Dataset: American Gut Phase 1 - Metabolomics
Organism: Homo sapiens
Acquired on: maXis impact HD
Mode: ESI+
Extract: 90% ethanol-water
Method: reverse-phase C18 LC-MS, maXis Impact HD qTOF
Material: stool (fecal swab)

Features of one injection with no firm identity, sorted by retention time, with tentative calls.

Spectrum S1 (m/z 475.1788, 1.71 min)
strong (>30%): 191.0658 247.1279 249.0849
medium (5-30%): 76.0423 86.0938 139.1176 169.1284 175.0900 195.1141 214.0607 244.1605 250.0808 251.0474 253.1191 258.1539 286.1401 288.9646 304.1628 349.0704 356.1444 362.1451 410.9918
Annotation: [2M+Na]+ of C10H14N2O4; a weak lead is Cyclo(Pro-Glu), O=C(O)CCC1NC(=O)C2CCCN2C1=O or something close to it. Class: Carboxylic acids and derivatives. This ion alone may not settle the call. Confidence 0.58.
Peak assignments: 169.1284 C7H18N2NaO+; 258.1539 C13H21N3NaO+; 349.0704 C12H14N4NaO7+ loss of C8H14O

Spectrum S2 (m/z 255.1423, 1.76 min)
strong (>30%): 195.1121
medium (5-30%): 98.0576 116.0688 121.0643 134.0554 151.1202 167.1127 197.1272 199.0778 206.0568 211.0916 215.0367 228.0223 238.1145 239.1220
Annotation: Tentative composition C11H19N4O3+. This scan alone may not settle the call. Confidence 0.59.
Peak assignments: 116.0688 C5H10NO2+ loss of C6H9N3O; 121.0643 C8H9O+ loss of C3H10N4O2; 134.0554 C3H8N3O3+ loss of C8H11N; 151.1202 C9H15N2+ loss of C2H4N2O3; 167.1127 C4H15N4O3+ loss of C7H4; 195.1121 C10H15N2O2+ loss of CH4N2O; 197.1272 C10H17N2O2+ loss of CH2N2O; 238.1145 C11H16N3O3+ loss of NH3

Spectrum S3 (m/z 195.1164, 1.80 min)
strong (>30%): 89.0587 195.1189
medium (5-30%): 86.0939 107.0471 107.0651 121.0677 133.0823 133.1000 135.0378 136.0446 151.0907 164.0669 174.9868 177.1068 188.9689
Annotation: By mass alone: 89.0587 C4H9O2+. Often a marker: 89.0587 (polyethylene glycol unit); isomers are possible. Formula candidates: C7H19N2O2S+ (score 0.35, explains 40%).

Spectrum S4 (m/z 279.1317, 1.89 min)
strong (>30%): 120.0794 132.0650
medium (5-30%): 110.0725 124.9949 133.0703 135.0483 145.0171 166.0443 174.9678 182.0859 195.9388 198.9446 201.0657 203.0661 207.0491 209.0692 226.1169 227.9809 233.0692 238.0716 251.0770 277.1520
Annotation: [M+H]+ of C14H18N2O4; probably NC(Cc1ccccc1)C(=O)N1CC(O)CC1C(=O)O or a near isomer. Confidence 0.71.
Possible structures for C14H18N2O4 [M+H]+ (probability): NC(Cc1ccccc1)C(=O)N1CC(O)CC1C(=O)O, p=0.71; not listed, p=0.29
Peak assignments: 120.0794 C8H10N+ loss of C6H9NO4; 132.0650 C5H10NO3+ loss of C9H9NO; 201.0657 C11H9N2O2+ loss of C3H10O2; 209.0692 C13H9N2O+ loss of CH10O3

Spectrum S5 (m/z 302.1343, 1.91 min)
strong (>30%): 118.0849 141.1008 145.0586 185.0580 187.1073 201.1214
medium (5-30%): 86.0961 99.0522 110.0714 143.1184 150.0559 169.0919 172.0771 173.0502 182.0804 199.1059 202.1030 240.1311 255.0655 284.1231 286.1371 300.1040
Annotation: Tentative composition C12H20N3O6+. Confidence 0.59.
Peak assignments: 86.0961 C5H12N+; 110.0714 C5H8N3+ loss of C7H12O6; 118.0849 C5H12NO2+ loss of C7H8N2O4; 141.1008 C7H13N2O+ loss of C5H7NO5; 143.1184 C7H15N2O+ loss of C5H5NO5; 145.0586 C5H9N2O3+ loss of C7H11NO3; 182.0804 C9H12NO3+ loss of C3H8N2O3; 187.1073 C8H15N2O3+ loss of C4H5NO3; 199.1059 C9H15N2O3+ loss of C3H5NO3; 201.1214 C9H17N2O3+ loss of C3H3NO3; 240.1311 C11H18N3O3+ loss of CH2O3; 284.1231 C12H18N3O5+ loss of H2O

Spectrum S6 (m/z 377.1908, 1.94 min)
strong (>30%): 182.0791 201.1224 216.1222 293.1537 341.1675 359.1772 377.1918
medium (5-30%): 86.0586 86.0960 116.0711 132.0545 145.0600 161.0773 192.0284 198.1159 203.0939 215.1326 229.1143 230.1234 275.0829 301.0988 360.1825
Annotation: Tentative composition C16H29N2O8+. This spectrum alone may not be enough to confirm it. Confidence 0.63.
Peak assignments: 86.0586 C4H8NO+; 86.0960 C5H12N+; 116.0711 C5H10NO2+; 145.0600 C5H9N2O3+; 182.0791 C9H12NO3+ loss of C7H17NO5; 192.0284 C9H6NO4+ loss of C7H23NO4; 201.1224 C9H17N2O3+ loss of C7H12O5; 216.1222 C10H18NO4+ loss of C6H11NO4; 229.1143 C10H17N2O4+ loss of C6H12O4; 275.0829 C10H15N2O7+ loss of C6H14O; 341.1675 C16H25N2O6+ loss of 2 H2O; 359.1772 C16H27N2O7+ loss of H2O; 377.1918 C16H29N2O8+ precursor

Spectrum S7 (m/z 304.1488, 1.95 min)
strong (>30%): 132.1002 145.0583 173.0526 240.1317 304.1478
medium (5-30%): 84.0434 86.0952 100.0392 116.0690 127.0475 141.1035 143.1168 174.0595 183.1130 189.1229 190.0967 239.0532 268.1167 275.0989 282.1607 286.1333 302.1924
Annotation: Ion C12H22N3O6+, likely [M+H]+ of C12H21N3O6; structure open. This scan alone may not settle the call. Confidence 0.74.
Possible structures for C12H21N3O6 [M+H]+ (probability): Asp-Gly-Ile, CCC(C)C(NC(=O)CNC(=O)C(N)CC(=O)O)C(=O)O, p=0.14; Gly-Asp-Ile, CCC(C)C(NC(=O)C(CC(=O)O)NC(=O)CN)C(=O)O, p=0.10; Asp-Gly-Leu, CC(C)CC(NC(=O)CNC(=O)C(N)CC(=O)O)C(=O)O, p=0.08; Gly-Asp-Leu, CC(C)CC(NC(=O)C(CC(=O)O)NC(=O)CN)C(=O)O, p=0.05; not listed, p=0.63
Peak assignments: 84.0434 C4H6NO+; 86.0952 C5H12N+; 100.0392 C4H6NO2+; 116.0690 C5H10NO2+ loss of C7H12N2O4; 127.0475 C5H7N2O2+ loss of C7H15NO4; 132.1002 C6H14NO2+ loss of C6H8N2O4; 143.1168 C7H15N2O+ loss of C5H7NO5; 145.0583 C5H9N2O3+ loss of C7H13NO3; 173.0526 C6H9N2O4+ loss of C6H13NO2; 183.1130 C9H15N2O2+ loss of C3H7NO4; 189.1229 C8H17N2O3+ loss of C4H5NO3; 190.0967 C10H12N3O+ loss of C2H10O5; 240.1317 C11H18N3O3+ loss of CH2O2 + H2O; 304.1478 C12H22N3O6+ precursor

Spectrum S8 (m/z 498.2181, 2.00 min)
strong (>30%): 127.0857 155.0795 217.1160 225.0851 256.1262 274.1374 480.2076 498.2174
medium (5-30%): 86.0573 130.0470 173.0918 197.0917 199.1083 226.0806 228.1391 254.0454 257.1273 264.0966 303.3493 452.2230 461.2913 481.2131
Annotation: Neutral losses: H2O to 480.2076.

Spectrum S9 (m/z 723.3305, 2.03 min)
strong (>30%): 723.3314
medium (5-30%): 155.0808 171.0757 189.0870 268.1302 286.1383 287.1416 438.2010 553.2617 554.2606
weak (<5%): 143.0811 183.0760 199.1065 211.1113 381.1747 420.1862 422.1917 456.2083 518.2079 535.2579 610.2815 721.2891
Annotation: Tentative composition C31H47N8O12+. Confidence 0.61.
Possible structures for C31H46N8O12 [M+H]+ (probability): O=C(O)CNC(=O)C1CC(O)CN1C(=O)C1CCCN1C(=O)CNC(=O)C1CC(O)CN1C(=O)C1CCCN1C(=O)CNC(=O)C1CC(O)CN1 (in silico), p=0.11; not listed, p=0.89
Peak assignments: 143.0811 C6H11N2O2+; 155.0808 C7H11N2O2+; 171.0757 C7H11N2O3+; 183.0760 C8H11N2O3+; 199.1065 C9H15N2O3+; 723.3314 C31H47N8O12+ precursor

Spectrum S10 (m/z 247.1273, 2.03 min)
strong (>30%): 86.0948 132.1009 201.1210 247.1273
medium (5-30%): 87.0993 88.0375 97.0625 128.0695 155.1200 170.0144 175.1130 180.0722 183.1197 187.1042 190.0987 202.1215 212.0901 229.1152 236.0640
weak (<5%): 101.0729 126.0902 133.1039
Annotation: Tentative composition C10H19N2O5+. This ion alone may not settle the call. Confidence 0.72.
Peak assignments: 86.0948 C5H12N+ loss of C5H7NO5; 88.0375 C3H6NO2+ loss of C7H13NO3; 97.0625 C6H9O+ loss of C4H10N2O4; 126.0902 C7H12NO+ loss of C3H7NO4; 128.0695 C6H10NO2+ loss of C4H9NO3; 132.1009 C6H14NO2+ loss of C4H5NO3; 187.1042 C8H15N2O3+ loss of C2H4O2; 201.1210 C9H17N2O3+ loss of CH2O2; 212.0901 C10H14NO4+ loss of H2O + NH3; 229.1152 C10H17N2O4+ loss of H2O; 247.1273 C10H19N2O5+ precursor

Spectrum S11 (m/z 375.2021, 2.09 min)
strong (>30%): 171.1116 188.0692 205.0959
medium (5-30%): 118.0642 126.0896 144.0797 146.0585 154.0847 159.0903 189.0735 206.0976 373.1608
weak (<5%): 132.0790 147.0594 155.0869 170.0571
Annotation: Formula candidates: C19H27N4O4+ (score 0.14, explains 90%).

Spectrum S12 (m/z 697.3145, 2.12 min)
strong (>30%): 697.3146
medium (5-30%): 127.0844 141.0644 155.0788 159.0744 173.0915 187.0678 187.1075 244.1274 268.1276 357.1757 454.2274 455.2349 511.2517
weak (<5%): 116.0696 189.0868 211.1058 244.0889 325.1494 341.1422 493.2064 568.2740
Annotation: Ion C29H45N8O12+, likely [M+H]+ of C29H44N8O12; structure open. Confidence 0.79.
Peak assignments: 116.0696 C5H10NO2+; 141.0644 C6H9N2O2+; 173.0915 C7H13N2O3+; 187.1075 C8H15N2O3+; 697.3146 C29H45N8O12+ precursor

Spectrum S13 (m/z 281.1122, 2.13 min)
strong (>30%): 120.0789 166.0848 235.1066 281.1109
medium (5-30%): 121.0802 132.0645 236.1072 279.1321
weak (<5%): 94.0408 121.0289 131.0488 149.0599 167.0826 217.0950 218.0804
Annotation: [M+H]+ of C13H16N2O5; probably Asp-Phe, NC(CC(=O)O)C(=O)NC(Cc1ccccc1)C(=O)O or a near isomer. Confidence 0.81.
Possible structures for C13H16N2O5 [M+H]+ (probability): beta-aspartyl-phenylalanine, NC(CC(=O)NC(Cc1ccccc1)C(=O)O)C(=O)O, p=0.30; Asp-Phe, NC(CC(=O)O)C(=O)NC(Cc1ccccc1)C(=O)O, p=0.15; not listed, p=0.55
Peak assignments: 120.0789 C8H10N+ loss of C5H7NO5; 132.0645 C5H10NO3+ loss of C8H7NO2; 149.0599 C9H9O2+ loss of C4H8N2O3; 166.0848 C9H12NO2+ loss of C4H5NO3; 235.1066 C12H15N2O3+ loss of CH2O2; 281.1109 C13H17N2O5+ precursor

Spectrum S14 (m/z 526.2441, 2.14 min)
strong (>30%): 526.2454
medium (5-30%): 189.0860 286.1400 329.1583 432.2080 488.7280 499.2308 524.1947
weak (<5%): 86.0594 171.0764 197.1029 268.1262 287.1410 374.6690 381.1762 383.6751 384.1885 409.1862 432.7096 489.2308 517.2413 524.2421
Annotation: Neutral losses: HCN to 499.2308. By mass alone: 86.0594 C4H8NO+.

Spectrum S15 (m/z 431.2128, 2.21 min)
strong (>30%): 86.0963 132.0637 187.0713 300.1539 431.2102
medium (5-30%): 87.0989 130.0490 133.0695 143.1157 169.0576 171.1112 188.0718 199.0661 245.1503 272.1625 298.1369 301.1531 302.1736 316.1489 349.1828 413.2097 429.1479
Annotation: Ion C18H31N4O8+, likely [M+H]+ of C18H30N4O8; structure open. This scan alone may not settle the call. Confidence 0.92.
Peak assignments: 86.0963 C5H12N+; 130.0490 C5H8NO3+; 132.0637 C5H10NO3+; 143.1157 C7H15N2O+; 171.1112 C8H15N2O2+; 187.0713 C7H11N2O4+; 272.1625 C17H22NO2+ loss of CH9N3O6; 298.1369 C13H20N3O5+ loss of C5H11NO3; 300.1539 C13H22N3O5+ loss of C5H9NO3; 301.1531 C17H21N2O3+ loss of CH10N2O5; 316.1489 C13H22N3O6+ loss of C5H9NO2; 431.2102 C18H31N4O8+ precursor

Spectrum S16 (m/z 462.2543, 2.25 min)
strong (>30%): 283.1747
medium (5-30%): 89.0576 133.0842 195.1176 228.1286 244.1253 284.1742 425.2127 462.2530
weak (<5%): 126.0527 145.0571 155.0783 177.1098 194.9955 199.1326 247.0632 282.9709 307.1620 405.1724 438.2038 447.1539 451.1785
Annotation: Ion C18H40NO12+, likely [M+NH4]+ of C18H36O12; structure open. Class: Organooxygen compounds. This scan alone may not settle the call. Confidence 0.84.
Possible structures for C18H36O12 [M+NH4]+ (probability): OCCOCCOCCOCCOCCOCCOC1OC(CO)C(O)C(O)C1O (in silico), p=0.17; not listed, p=0.83
Peak assignments: 89.0576 C4H9O2+; 133.0842 C6H13O3+; 177.1098 C8H17O4+; 195.1176 C15H15+; 199.1326 C11H19O3+; 247.0632 C6H15O10+; 283.1747 C12H27O7+ loss of C6H13NO5; 462.2530 C18H40NO12+ precursor

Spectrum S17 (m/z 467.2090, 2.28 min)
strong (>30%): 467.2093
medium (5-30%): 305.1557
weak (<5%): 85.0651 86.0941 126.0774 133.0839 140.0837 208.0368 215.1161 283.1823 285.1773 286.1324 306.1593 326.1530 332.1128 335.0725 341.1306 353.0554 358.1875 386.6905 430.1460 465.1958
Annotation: Ion C18H36NaO12+, likely [M+Na]+ of C18H36O12; structure open. This scan alone may not settle the call. Confidence 0.72.
Possible structures for C18H36O12 [M+Na]+ (probability): OCCOCCOCCOCCOCCOCCOC1OC(CO)C(O)C(O)C1O (in silico), p=0.11; not listed, p=0.89
Peak assignments: 85.0651 C5H9O+; 133.0839 C6H13O3+; 305.1557 C12H26NaO7+ loss of C6H10O5; 467.2093 C18H36NaO12+ precursor

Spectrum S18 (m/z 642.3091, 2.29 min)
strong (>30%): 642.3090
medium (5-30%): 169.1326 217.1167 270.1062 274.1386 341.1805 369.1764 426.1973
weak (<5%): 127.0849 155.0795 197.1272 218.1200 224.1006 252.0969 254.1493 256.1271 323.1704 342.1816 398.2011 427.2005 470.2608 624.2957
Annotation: Ion C27H44N7O11+, likely [M+H]+ of C27H43N7O11; structure open. Confidence 0.77.
Peak assignments: 127.0849 C6H11N2O+; 155.0795 C7H11N2O2+; 169.1326 C9H17N2O+; 197.1272 C10H17N2O2+; 224.1006 C10H14N3O3+; 624.2957 C27H42N7O10+ loss of H2O; 642.3090 C27H44N7O11+ precursor

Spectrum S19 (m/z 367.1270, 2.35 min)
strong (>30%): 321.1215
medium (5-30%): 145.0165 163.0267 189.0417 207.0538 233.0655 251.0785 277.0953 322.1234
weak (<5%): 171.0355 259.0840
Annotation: Tentative composition C20H19N2O5+. This scan alone may not settle the call. Confidence 0.79.
Peak assignments: 207.0538 C13H7N2O+ loss of C7H12O4; 251.0785 C15H11N2O2+ loss of C5H8O3; 277.0953 C17H13N2O2+ loss of C3H6O3; 321.1215 C19H17N2O3+ loss of CH2O2

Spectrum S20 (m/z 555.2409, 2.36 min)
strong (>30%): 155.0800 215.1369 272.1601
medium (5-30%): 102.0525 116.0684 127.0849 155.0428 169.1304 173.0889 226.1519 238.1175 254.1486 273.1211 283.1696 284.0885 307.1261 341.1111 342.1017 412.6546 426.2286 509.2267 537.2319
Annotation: By mass alone: 116.0684 C5H10NO2+, 102.0525 C4H8NO2+.

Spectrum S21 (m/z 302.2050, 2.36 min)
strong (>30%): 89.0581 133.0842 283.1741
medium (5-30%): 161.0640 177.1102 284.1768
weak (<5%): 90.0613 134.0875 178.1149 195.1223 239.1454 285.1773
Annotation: Reads as magnesium adduct ion (MgC16H31O2Na+). Confidence 0.53.

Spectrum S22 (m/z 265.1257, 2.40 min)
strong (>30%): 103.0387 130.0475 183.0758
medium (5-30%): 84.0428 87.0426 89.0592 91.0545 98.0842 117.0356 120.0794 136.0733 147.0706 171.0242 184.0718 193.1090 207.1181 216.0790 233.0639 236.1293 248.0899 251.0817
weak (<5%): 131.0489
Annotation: By mass alone: 89.0592 C4H9O2+, 87.0426 C4H7O2+.
